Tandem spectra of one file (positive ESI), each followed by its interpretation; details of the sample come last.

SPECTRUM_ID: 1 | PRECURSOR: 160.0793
(53.039,18) C4H5+
(55.055,7) C4H7+
(61.011,14) C2H5S+ (C5H9NO lost)
(65.006,20) CH5OS+ (C6H9N lost)
(67.054,26) C5H7+ (C2H7NOS lost)
(69.070,35) C5H9+ (C2H5NOS lost)
(70.065,14) C4H8N+ (C3H6OS lost)
(71.069,15)
(72.081,18) C4H10N+ (C3H4OS lost)
(77.039,7) C6H5+ (CH9NOS lost)
(79.054,11) C6H7+ (CH7NOS lost)
(95.049,80) C6H7O+ (CH7NS lost)
(96.081,100) C6H10N+ (CH4OS lost)
(105.045,31)
(114.075,16)
(115.058,18) C6H11S+ (CH3NO lost)
(142.996,55)
(160.079,82) precursor
-> [M+H]+ of C7H13NOS; best candidate, uncertain: 6-methylsulfinylhexanenitrile, C[S+]([O-])CCCCCC#N. Confidence 0.51. Observed at 527 s. CE 30.
Possible structures for C7H13NOS [M+H]+ (probability): 6-methylsulfinylhexanenitrile, C[S+]([O-])CCCCCC#N 0.51; 6-(methylthio)hexanenitrile oxide, CSCCCCCC#[N+][O-] 0.07; not listed 0.42

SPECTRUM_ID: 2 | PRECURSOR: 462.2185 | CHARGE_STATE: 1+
(57.034,6) C3H5O+
(61.029,5) C2H5O2+
(75.044,5) C3H7O2+
(85.029,18) C4H5O2+
(91.039,29) C3H7O3+
(93.055,71) C3H9O3+
(97.028,6) C5H5O2+
(98.040,4)
(127.039,24) C6H7O3+
(145.049,32) C6H9O4+
(163.060,100) C6H11O5+
(209.785,4)
(255.107,58) C9H19O8+
(302.966,4)
(304.896,4)
(329.180,4) C13H29O9+
(462.218,15) precursor
-> Ion C17H36NO13+, likely [M+NH4]+ of C17H32O13; structure open. Confidence 0.80. Observed at 552 s. CE 30.

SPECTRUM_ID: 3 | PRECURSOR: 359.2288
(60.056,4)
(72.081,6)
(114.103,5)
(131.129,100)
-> Small ions: 131.129 C5H15N4+, 72.081 C4H10N+. Ranked ion formulas (unconfirmed): C16H31N4O5+ 0.43. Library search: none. Observed at 530 s. CE 30.

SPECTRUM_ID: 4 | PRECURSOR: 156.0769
(84.081,6) C5H10N+ (CN2O2 lost)
(95.061,6) C5H7N2+ (CH3NO2 lost)
(110.071,100) C5H8N3+ (CH2O2 lost)
(111.092,44)
(139.020,6)
(156.077,27) precursor
-> Likely histidine, NC(Cc1c[nH]cn1)C(=O)O or a close isomer (C6H9N3O2, [M+H]+). Class: Carboxylic acids and derivatives. Confidence 0.83. The spectrum may be mixed. Observed at 517 s. CE 30.
Possible structures for C6H9N3O2 [M+H]+ (probability): histidine, NC(Cc1c[nH]cn1)C(=O)O 0.44; not listed 0.56

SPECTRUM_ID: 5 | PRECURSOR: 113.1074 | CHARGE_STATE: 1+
(59.986,6)
(70.065,53) C4H8N+ (C2H5N lost)
(96.045,7)
(96.081,75) C6H10N+ (NH3 lost)
(113.107,100) precursor
-> Ion C6H13N2+, likely [M+H]+ of C6H12N2; structure open. Confidence 0.71. Observed at 495 s. CE 30.

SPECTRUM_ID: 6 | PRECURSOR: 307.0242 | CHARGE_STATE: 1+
(139.033,4) C6H7N2S+
(146.009,7) C5H8NS2+
(172.012,8)
(199.036,15) C8H11N2S2+
(243.026,100) C9H11N2O2S2+ (CH4OS lost)
(289.013,8) C10H13N2O2S3+ (H2O lost)
(307.024,52) precursor
-> Best ion formula, uncertain: C10H15N2O3S3+. Confidence 0.51. Observed at 441 s. CE 30.

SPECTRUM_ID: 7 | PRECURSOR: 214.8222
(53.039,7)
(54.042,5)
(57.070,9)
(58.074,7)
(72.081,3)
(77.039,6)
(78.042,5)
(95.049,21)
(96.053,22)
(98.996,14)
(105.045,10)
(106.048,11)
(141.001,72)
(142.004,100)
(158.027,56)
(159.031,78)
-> No formula scored well. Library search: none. Observed at 513 s. CE 30.

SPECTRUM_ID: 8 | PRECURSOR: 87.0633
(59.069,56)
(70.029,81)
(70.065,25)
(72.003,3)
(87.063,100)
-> Precursor loses CO to 59.069. No formula scored well. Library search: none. The spectrum may be mixed. Observed at 520 s. CE 30.

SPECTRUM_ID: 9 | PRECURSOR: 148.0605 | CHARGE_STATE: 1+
(59.396,5)
(69.558,6)
(70.212,5)
(84.045,100) C4H6NO+ (CH2O2 + H2O lost)
(102.055,41) C4H8NO2+ (CH2O2 lost)
(130.050,31) C5H8NO3+ (H2O lost)
-> glutamic acid, NC(CCC(=O)O)C(=O)O; C5H9NO4, [M+H]+. No standard was run. Confidence 0.94. Observed at 528 s. CE 30.
Possible structures for C5H9NO4 [M+H]+ (probability): glutamic acid, NC(CCC(=O)O)C(=O)O 0.94; not listed 0.06

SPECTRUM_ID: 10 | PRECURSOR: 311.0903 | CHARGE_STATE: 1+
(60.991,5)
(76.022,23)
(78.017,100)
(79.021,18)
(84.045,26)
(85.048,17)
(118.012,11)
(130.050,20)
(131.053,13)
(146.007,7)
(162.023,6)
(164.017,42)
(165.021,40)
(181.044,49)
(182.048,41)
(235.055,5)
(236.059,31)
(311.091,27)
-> Precursor loses C2H5NO2 to 236.059, C5H7NO3 to 182.048. Small ions: 130.050 C5H8NO3+, 84.045 C4H6NO+. No formula scored well. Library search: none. Observed at 539 s. CE 30.

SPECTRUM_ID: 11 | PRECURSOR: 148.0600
(76.456,15)
(84.045,100) C4H6NO+ (CH2O2 + H2O lost)
(85.185,12)
(102.055,26) C4H8NO2+ (CH2O2 lost)
(116.682,14)
(148.059,19) precursor
-> glutamic acid, NC(CCC(=O)O)C(=O)O; C5H9NO4, [M+H]+. No standard was run. Class: Carboxylic acids and derivatives. Confidence 0.94. Observed at 566 s. CE 30.
Possible structures for C5H9NO4 [M+H]+ (probability): glutamic acid, NC(CCC(=O)O)C(=O)O 0.94; not listed 0.06

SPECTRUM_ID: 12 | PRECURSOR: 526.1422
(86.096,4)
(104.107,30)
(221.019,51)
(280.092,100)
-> Small ions: 104.107 C5H14NO+. No formula scored well. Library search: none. Observed at 509 s. CE 30.

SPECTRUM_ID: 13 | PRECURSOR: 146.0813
(50.979,9)
(55.055,100) C4H7+ (C2H5NO3 lost)
(59.014,8) C2H3O2+ (C4H9NO lost)
(61.011,66)
(65.006,16)
(72.081,65) C4H10N+ (C2H2O3 lost)
(72.085,9)
(73.971,8)
(75.026,9)
(81.034,11) C5H5O+ (CH7NO2 lost)
(82.065,57) C5H8N+ (CH2O2 + H2O lost)
(87.026,53)
(98.060,57) C5H8NO+ (CH4O2 lost)
(101.042,71)
(112.112,17)
(123.974,9)
-> Ion C6H12NO3+, likely [M+H]+ of C6H11NO3; structure open. Class: Carboxylic acids and derivatives. Confidence 0.87. The spectrum may be mixed. Observed at 533 s. CE 30.
Possible structures for C6H11NO3 [M+H]+ (probability): 2-formamido-3-methylbutanoic acid, CC(C)C(NC=O)C(=O)O 0.07; 3-amino-4-methyl-2-oxopentanoic acid, CC(C)C(N)C(=O)C(=O)O 0.05; N-Isobutyrylglycine, CC(C)C(=O)NCC(=O)O 0.04; not listed 0.84

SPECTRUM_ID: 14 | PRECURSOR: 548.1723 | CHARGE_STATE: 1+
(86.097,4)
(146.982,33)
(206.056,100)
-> Ranked ion formulas (unconfirmed): C17H36NNaO15P+ 0.24. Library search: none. Observed at 563 s. CE 30.

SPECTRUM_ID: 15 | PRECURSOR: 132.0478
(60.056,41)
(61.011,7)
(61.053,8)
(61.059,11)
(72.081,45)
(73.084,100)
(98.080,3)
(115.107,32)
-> Best ion formula, uncertain: C5H10NOS+. Some main peaks are unassigned, so the spectrum may be mixed. The spectrum may be mixed. Observed at 533 s. CE 30.

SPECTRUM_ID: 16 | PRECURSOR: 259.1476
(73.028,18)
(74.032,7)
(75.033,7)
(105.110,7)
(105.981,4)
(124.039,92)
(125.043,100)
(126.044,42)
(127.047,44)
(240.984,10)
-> Small ions: 73.028 C3H5O2+. No formula scored well. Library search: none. Observed at 494 s. CE 30.

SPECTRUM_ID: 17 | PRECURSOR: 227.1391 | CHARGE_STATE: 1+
(84.081,100) C5H10N+
(227.139,53) precursor
-> Best ion formula, uncertain: C11H19N2O3+. Class: Carboxylic acids and derivatives. Confidence 0.83. Observed at 462 s. CE 30.

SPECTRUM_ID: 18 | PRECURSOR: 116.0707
(70.065,100) C4H8N+ pyrrolinium (proline/pyrrolidine immonium)
(74.024,14) C2H4NO2+ (C3H6 lost)
(88.039,11) C3H6NO2+ (C2H4 lost)
(116.071,27) precursor
-> [M+H]+ of C5H9NO2, probably Proline, O=C(O)C1CCCN1. Class: Carboxylic acids and derivatives. Confidence 0.89. The spectrum may be mixed. Observed at 521 s. CE 30.
Possible structures for C5H9NO2 [M+H]+ (probability): Proline, O=C(O)C1CCCN1 0.89; not listed 0.11

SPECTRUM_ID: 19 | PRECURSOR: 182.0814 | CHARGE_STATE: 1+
(91.054,4)
(118.032,99)
(119.049,16) C8H7O+ (CH5NO2 lost)
(123.044,31) C7H7O2+ (C2H5NO lost)
(136.076,100) C8H10NO+ tyrosine immonium
(147.044,18) C9H7O2+ (H2O + NH3 lost)
(165.055,54) C9H9O3+ (NH3 lost)
(182.081,13) precursor
-> [M+H]+ of C9H11NO3, probably Tyrosine, NC(Cc1ccc(O)cc1)C(=O)O. Class: Carboxylic acids and derivatives. Confidence 0.90. Observed at 454 s. CE 30.
Possible structures for C9H11NO3 [M+H]+ (probability): Tyrosine, NC(Cc1ccc(O)cc1)C(=O)O 0.90; not listed 0.10

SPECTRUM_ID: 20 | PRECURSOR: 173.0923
(70.065,100) C4H8N+
(127.050,4) C5H7N2O2+ (C2H6O lost)
(173.092,29) precursor
-> [M+H]+ of C7H12N2O3; a weak lead is H-pro-gly-oh, O=C(O)CNC(=O)C1CCCN1 or something close to it. Class: Carboxylic acids and derivatives. Confidence 0.61. Observed at 489 s. CE 30.
Possible structures for C7H12N2O3 [M+H]+ (probability): H-pro-gly-oh, O=C(O)CNC(=O)C1CCCN1 0.61; not listed 0.39

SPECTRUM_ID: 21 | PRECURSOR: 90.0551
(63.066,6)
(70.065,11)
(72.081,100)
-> Best ion formula, uncertain: C3H8NO2+. Some main peaks are unassigned, so the spectrum may be mixed. Observed at 433 s. CE 30.

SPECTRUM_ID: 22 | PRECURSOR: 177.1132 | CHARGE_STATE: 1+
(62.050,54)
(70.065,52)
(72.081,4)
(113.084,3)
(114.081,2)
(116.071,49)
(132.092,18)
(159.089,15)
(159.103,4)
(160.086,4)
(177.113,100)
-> Precursor loses CH3NO to 132.092. Small ions: 72.081 C4H10N+, 70.065 C4H8N+. No formula scored well. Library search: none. Observed at 564 s. CE 30.

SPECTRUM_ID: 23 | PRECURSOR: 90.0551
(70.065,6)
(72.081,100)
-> Composition C3H8NO2+; not identified further. Some main peaks are unassigned, so the spectrum may be mixed. Observed at 566 s. CE 30.

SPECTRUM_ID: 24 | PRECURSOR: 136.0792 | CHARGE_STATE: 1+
(72.081,100) C4H10N+ (CH4OS lost)
(82.592,11)
(94.219,12)
-> Ion C5H14NOS+, likely [M+H]+ of C5H13NOS; structure open. This scan alone may not settle the call. Confidence 0.92. Observed at 443 s. CE 30.
Possible structures for C5H13NOS [M+H]+ (probability): 4-methylsulfinylbutan-1-amine, CS(=O)CCCCN 0.27; not listed 0.73

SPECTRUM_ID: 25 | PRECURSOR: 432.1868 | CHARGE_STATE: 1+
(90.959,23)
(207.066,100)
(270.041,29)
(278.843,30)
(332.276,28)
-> Composition C19H30NO10+; not identified further. This scan alone may not settle the call. Some main peaks are unassigned, so the spectrum may be mixed. Observed at 443 s. CE 30.

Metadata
Organism: Arabidopsis thaliana
Instrument: Thermo Q Exactive HF hybrid Orbitrap
Material: plant tissue
Method: HILIC amide, positive mode
Project: Arabidopsis Nit1 knockout metabolomics
Accession: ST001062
